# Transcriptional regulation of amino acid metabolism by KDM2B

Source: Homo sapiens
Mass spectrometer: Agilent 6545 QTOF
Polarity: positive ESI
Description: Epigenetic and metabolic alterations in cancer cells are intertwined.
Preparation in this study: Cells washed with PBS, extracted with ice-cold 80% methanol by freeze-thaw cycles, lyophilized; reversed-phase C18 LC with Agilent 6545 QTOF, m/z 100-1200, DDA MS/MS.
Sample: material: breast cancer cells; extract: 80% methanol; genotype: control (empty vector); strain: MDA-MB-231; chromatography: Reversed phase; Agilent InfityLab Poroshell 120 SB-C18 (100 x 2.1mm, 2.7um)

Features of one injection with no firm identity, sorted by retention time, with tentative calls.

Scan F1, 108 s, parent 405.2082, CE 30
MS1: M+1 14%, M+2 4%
60.0566 = 18, 70.0662 = 42 <C4H8N+>, 71.0863 = 23 <C5H11+>, 74.0607 = 118 <C3H8NO+>, 97.0291 = 323 <C5H5O2+>, 112.0871 = 73 <C5H10N3+>, 113.0715 = 25 <C5H9N2O+>, 115.0870 = 42 <C5H11N2O+>, 116.0709 = 35 <C5H10NO2+>, 130.0504 = 24 <C5H8NO3+>, 144.0768 = 70 <C5H10N3O2+>, 148.0596 = 37, 158.0924 = 153 <C6H12N3O2+>, 175.1179 = 296, 213.0877 = 98 <C9H13N2O4+>, 215.1144 = 23 <C8H15N4O3+>, 216.1354 = 19 <C9H18N3O3+>, 241.1291 = 32 <C9H21O7+>, 259.1395 = 252, 260.1437 = 21, 276.1693 = 23, 310.1514 = 25 <C13H20N5O4+>, 352.1634 = 81 <C15H22N5O5+>, 361.1847 = 33 <C13H25N6O6+>, 369.1856 = 21, 375.1983 = 24, 387.1973 = 107, 405.2104 = 1000 <C15H29N6O7+ (precursor)>
ID: Tentatively Glu-Thr-Arg, CC(O)C(NC(=O)C(N)CCC(=O)O)C(=O)NC(CCCN=C(N)N)C(=O)O or a related isomer (C15H28N6O7, [M+H]+).
Chance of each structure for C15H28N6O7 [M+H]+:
  0.11 Glu-Thr-Arg, CC(O)C(NC(=O)C(N)CCC(=O)O)C(=O)NC(CCCN=C(N)N)C(=O)O
  0.89 not listed

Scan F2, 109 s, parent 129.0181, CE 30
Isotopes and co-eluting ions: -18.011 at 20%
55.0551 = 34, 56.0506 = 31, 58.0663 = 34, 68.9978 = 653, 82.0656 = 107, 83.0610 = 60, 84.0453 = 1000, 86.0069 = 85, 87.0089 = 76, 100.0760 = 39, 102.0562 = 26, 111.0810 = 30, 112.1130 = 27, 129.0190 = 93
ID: Tentative composition C5H5O4+. The call may need more than this one scan. Much of the strong signal is not assigned to this ion.

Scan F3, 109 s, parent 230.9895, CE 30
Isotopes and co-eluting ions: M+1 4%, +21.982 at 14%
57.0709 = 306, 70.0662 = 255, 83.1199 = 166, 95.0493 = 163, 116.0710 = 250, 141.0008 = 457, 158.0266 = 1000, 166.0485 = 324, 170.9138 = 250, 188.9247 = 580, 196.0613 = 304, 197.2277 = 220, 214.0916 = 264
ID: No confident formula. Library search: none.

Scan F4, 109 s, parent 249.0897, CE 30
56.0502 = 13 <C3H6N+>, 60.0813 = 14 <C3H10N+>, 64.0222 = 25 <CH6NS+>, 72.0817 = 15 <C4H10N+>, 73.0846 = 8, 74.0062 = 28 <C2H4NS+>, 85.0288 = 79 <C4H5O2+>, 102.0552 = 110 <C4H8NO2+>, 103.0391 = 15 <C4H7O3+>, 130.0495 = 18 <C5H8NO3+>, 131.0269 = 50 <C4H7N2OS+>, 140.0339 = 15 <C6H6NO3+>, 145.0496 = 12 <C6H9O4+>, 148.0427 = 9, 157.0440 = 17 <C6H9N2OS+>, 158.0267 = 16 <C6H8NO2S+>, 161.0966 = 11, 175.0544 = 197 <C6H11N2O2S+>, 176.0560 = 8, 185.0377 = 19 <C7H9N2O2S+>, 186.0226 = 111 <C7H8NO3S+>, 189.0754 = 27, 203.0487 = 246 <C7H11N2O3S+>, 204.0320 = 51, 205.0643 = 9, 221.0580 = 282, 222.0620 = 10, 249.0914 = 1000 <C9H17N2O4S+ (precursor)>
ID: Tentative composition C9H17N2O4S+. Another ion of the same compound would help confirm this.

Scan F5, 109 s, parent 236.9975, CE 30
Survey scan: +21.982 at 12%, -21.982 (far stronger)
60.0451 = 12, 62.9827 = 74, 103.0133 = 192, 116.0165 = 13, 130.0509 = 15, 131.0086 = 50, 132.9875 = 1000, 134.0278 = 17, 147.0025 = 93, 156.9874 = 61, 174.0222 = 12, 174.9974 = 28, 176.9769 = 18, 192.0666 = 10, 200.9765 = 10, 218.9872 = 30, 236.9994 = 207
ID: No confident formula. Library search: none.

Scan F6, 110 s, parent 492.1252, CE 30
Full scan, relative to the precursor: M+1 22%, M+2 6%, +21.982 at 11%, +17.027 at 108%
70.0890 = 65, 136.0624 = 40, 168.0636 = 32 <C6H11NNaO3+>, 186.0733 = 33, 201.0298 = 66, 204.0844 = 156, 210.0208 = 24 <C7H9NNaO3S+>, 255.0425 = 25, 267.0426 = 356 <C9H12N2NaO4S+>, 285.0531 = 57 <C9H14N2NaO5S+>, 296.0748 = 111 <C11H15NNaO7+>, 298.0820 = 39, 310.0838 = 42 <C11H17N3NaO4S+>, 312.0620 = 54, 313.0460 = 115, 314.0826 = 138, 328.0933 = 187, 330.0745 = 370 <C10H17N3NaO6S+>, 331.0726 = 23, 364.0920 = 21 <C10H22NO11S+>, 372.0823 = 184, 394.1040 = 69, 412.1134 = 233, 413.1146 = 24, 430.1258 = 64 <C15H25N3NaO8S+>, 448.1348 = 53, 474.1156 = 126 <C16H25N3NaO10S+>, 492.1299 = 1000 <C16H27N3NaO11S+ (precursor)>
ID: Ion C16H27N3NaO11S+, likely [M+Na]+ of C16H27N3O11S; structure open. Likely class: Carboxylic acids and derivatives.
Chance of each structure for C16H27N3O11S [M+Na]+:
  0.15 O=C(O)CNC(=O)C(CS)NC(=O)CCC(NC1OC(CO)C(O)C(O)C1O)C(=O)O
  0.03 O=C(O)CNC(=O)C(CS)NC(=O)CCC(NCC1(O)OCC(O)C(O)C1O)C(=O)O
  0.82 not listed

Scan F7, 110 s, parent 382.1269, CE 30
76.0224 = 220 <C2H6NS+>, 84.0447 = 100 <C4H6NO+>, 88.0222 = 129 <C3H6NS+>, 90.0726 = 66, 99.0555 = 167 <C4H7N2O+>, 114.0553 = 97 <C5H8NO2+>, 127.0500 = 115 <C5H7N2O2+>, 130.0508 = 318 <C5H8NO3+>, 132.0111 = 98 <C4H6NO2S+>, 140.0701 = 83 <C7H10NO2+>, 142.0500 = 304 <C6H8NO3+>, 144.0114 = 85 <C5H6NO2S+>, 145.0612 = 702 <C5H9N2O3+>, 158.0795 = 68, 162.0209 = 304, 170.0272 = 140 <C7H8NO2S+>, 179.0493 = 266 <C5H11N2O3S+>, 186.0753 = 1000, 189.0331 = 187 <C6H9N2O3S+>, 199.0716 = 205 <C8H11N2O4+>, 204.0870 = 457 <C8H14NO5+>, 242.9076 = 64, 245.0581 = 307, 256.0927 = 66, 291.0625 = 256, 326.0903 = 68 <C11H20NO8S+>, 382.1313 = 124 <C13H24N3O8S+ (precursor)>
ID: Ion C13H24N3O8S+, likely [M+H]+ of C13H23N3O8S; structure open. Likely class: Carboxylic acids and derivatives.
Chance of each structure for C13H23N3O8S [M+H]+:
  0.19 O=C(O)CNC(=O)C(CS)NC(=O)CCC(NCC(O)CO)C(=O)O (in silico)
  0.13 CC(NC(CCC(=O)NC(CS)C(=O)NCC(=O)O)C(=O)O)C(O)O
  0.68 not listed

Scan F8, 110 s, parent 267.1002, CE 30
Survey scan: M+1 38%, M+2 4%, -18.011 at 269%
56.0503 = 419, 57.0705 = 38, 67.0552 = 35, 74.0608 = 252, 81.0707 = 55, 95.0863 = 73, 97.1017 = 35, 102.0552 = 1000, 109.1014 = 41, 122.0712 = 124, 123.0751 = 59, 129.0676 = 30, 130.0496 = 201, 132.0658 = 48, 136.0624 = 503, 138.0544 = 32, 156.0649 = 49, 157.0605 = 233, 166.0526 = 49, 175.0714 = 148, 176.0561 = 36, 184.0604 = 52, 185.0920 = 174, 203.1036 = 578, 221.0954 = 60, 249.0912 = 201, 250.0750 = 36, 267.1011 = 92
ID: Mass differences fit H2O to 249.0912. Fragments with one fitting formula: 122.0712 C6H8N3+, 102.0552 C4H8NO2+, 95.0863 C7H11+, 81.0707 C6H9+, 74.0608 C3H8NO+, 56.0503 C3H6N+. No confident formula. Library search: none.

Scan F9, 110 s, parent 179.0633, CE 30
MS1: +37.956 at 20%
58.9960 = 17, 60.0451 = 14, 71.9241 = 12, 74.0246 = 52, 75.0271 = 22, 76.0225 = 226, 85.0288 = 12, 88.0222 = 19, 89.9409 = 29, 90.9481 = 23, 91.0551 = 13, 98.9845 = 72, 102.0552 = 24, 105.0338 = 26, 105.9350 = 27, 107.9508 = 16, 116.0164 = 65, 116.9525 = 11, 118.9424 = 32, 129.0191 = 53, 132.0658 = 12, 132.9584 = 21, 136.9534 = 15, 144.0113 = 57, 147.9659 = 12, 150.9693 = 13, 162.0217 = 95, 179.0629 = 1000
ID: Likely inorganic or metal-containing ion. A better scan would help confirm this.

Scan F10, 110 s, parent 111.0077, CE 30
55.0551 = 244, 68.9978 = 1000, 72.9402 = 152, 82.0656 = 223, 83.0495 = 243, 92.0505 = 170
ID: Composition C5H3O3+; not identified further. May be an in-source fragment.

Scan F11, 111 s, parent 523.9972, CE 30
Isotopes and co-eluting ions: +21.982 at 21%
71.0840 = 12, 97.0291 = 106 <C5H5O2+>, 136.0623 = 20, 152.0571 = 1000 <C5H6N5O+>, 153.0608 = 25, 362.0122 = 19, 372.0345 = 17
ID: [M+H]+ of C10H16N5O14P3; probably Guanosine triphosphate, Nc1nc2c(ncn2C2OC(COP(=O)(O)OP(=O)(O)OP(=O)(O)O)C(O)C2O)c(=O)[nH]1 or a near isomer. Likely class: Purine nucleotides.
Chance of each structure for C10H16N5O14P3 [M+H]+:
  0.34 Guanosine triphosphate, Nc1nc2c(ncn2C2OC(COP(=O)(O)OP(=O)(O)OP(=O)(O)O)C(O)C2O)c(=O)[nH]1
  0.07 8-hydroxy-ATP, Nc1ncnc2c1nc(O)n2C1OC(COP(=O)(O)OP(=O)(O)OP(=O)(O)O)C(O)C1O
  0.06 Nc1ncnc2c1N1OC1N2C1OC(COP(=O)(O)OP(=O)(O)OP(=O)(O)O)C(O)C1O
  0.04 N=c1nc(O)c2ncn(C3OC(COP(=O)(O)OP(=O)(O)O)C(OP(=O)(O)O)C3O)c2[nH]1
  0.49 not listed

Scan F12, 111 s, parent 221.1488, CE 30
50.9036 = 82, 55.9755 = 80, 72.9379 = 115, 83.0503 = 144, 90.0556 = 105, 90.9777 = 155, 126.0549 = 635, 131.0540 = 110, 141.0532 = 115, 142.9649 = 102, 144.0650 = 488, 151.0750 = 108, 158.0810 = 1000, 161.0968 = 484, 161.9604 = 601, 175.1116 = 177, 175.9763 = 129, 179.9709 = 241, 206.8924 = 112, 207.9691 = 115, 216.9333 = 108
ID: Tentative composition C9H21N2O4+. Another ion of the same compound would help confirm this.

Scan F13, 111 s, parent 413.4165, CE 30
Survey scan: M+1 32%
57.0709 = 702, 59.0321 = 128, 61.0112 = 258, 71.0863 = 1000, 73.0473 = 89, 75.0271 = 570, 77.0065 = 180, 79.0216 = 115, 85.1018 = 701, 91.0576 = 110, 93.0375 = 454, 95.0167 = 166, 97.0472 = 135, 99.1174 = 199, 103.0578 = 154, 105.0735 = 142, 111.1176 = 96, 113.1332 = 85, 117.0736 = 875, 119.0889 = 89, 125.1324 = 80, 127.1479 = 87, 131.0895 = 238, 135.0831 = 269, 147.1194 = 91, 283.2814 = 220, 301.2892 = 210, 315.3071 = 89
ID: Fragments with one fitting formula: 125.1324 C9H17+, 113.1332 C8H17+, 111.1176 C8H15+, 99.1174 C7H15+, 85.1018 C6H13+, 71.0863 C5H11+. No confident formula. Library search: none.

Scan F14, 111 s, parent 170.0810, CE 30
89.0716 = 15, 134.0600 = 53 <C8H8NO+>, 152.0713 = 1000 <C8H10NO2+>, 153.0741 = 32, 170.0818 = 449 <C8H12NO3+ (precursor)>
ID: [M+H]+ of C8H11NO3, probably pyridoxine, Cc1ncc(CO)c(CO)c1O. Likely class: Pyridines and derivatives.
Chance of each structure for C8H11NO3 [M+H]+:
  0.79 pyridoxine, Cc1ncc(CO)c(CO)c1O
  0.21 not listed

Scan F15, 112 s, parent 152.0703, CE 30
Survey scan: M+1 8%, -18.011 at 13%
56.0506 = 10, 84.9604 = 44, 95.0168 = 11, 96.0815 = 18, 104.9634 = 34, 106.0488 = 14, 106.9641 = 33, 124.0757 = 109 <C7H10NO+>, 134.0602 = 1000 <C8H8NO+>, 135.0640 = 36, 152.0714 = 688 <C8H10NO2+ (precursor)>
ID: Composition C8H10NO2+; not identified further.
Chance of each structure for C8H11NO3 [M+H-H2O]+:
  0.30 pyridoxine, Cc1ncc(CO)c(CO)c1O
  0.70 not listed

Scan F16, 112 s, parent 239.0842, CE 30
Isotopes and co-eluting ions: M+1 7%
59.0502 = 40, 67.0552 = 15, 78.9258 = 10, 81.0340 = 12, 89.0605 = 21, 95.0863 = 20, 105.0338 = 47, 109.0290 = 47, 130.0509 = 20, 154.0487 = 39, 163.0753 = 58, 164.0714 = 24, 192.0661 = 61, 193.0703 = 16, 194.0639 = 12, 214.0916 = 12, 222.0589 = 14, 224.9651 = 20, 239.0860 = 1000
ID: Mass differences fit NH3 to 222.0589, CH3NO to 194.0639. Fragments with one fitting formula: 109.0290 C6H5O2+, 95.0863 C7H11+, 81.0340 C5H5O+. No confident formula. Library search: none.

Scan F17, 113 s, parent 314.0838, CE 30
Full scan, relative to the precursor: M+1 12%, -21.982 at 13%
70.0662 = 35 <C4H8N+>, 91.0551 = 71 <C7H7+>, 134.0955 = 18, 152.0323 = 23, 156.0261 = 31, 224.0531 = 107 <C8H11NNaO5+>, 278.0638 = 30, 290.8459 = 19, 296.0761 = 727 <C11H15NNaO7+>, 297.0790 = 45, 314.0839 = 1000 <C11H17NNaO8+ (precursor)>
ID: Tentatively N-Fructosyl pyroglutamate, O=C(O)C1CCC(=O)N1CC1(O)OC(CO)C(O)C1O or a related isomer (C11H17NO8, [M+Na]+).
Chance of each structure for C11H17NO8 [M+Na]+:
  0.18 N-Fructosyl pyroglutamate, O=C(O)C1CCC(=O)N1CC1(O)OC(CO)C(O)C1O
  0.09 O=C(O)C1CCC(=O)N1CC1(O)OCC(O)C(O)C1O
  0.73 not listed

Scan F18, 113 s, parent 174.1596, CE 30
72.9379 = 11, 86.0969 = 23, 88.0220 = 177, 103.1233 = 124 <C5H15N2+>, 113.9640 = 21, 128.1077 = 22, 129.1024 = 1000 <C6H13N2O+>, 130.0325 = 154, 139.0022 = 33, 141.9587 = 12, 174.1595 = 214 <C8H20N3O+ (precursor)>
ID: Tentative composition C8H20N3O+. The call may need more than this one scan.
Chance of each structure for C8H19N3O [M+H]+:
  0.14 1-[3-(dimethylamino)propyl]-3-ethylurea, CCNC(=O)NCCCN(C)C
  0.86 not listed

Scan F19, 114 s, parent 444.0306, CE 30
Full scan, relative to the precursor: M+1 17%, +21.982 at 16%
97.0292 = 61 <C5H5O2+>, 152.0571 = 1000 <C5H6N5O+>, 153.0598 = 25
ID: Tentatively Guanosine diphosphate, Nc1nc(=O)c2ncn(C3OC(COP(=O)(O)OP(=O)(O)O)C(O)C3O)c2[nH]1 or a related isomer (C10H15N5O11P2, [M+H]+). Likely class: Purine nucleotides.
Chance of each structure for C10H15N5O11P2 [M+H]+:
  0.40 Guanosine diphosphate, Nc1nc(=O)c2ncn(C3OC(COP(=O)(O)OP(=O)(O)O)C(O)C3O)c2[nH]1
  0.04 N=C1c2ncn(C3OC(COP(=O)(O)OP(=O)(O)O)C(O)C3O)c2NC2ON12
  0.56 not listed
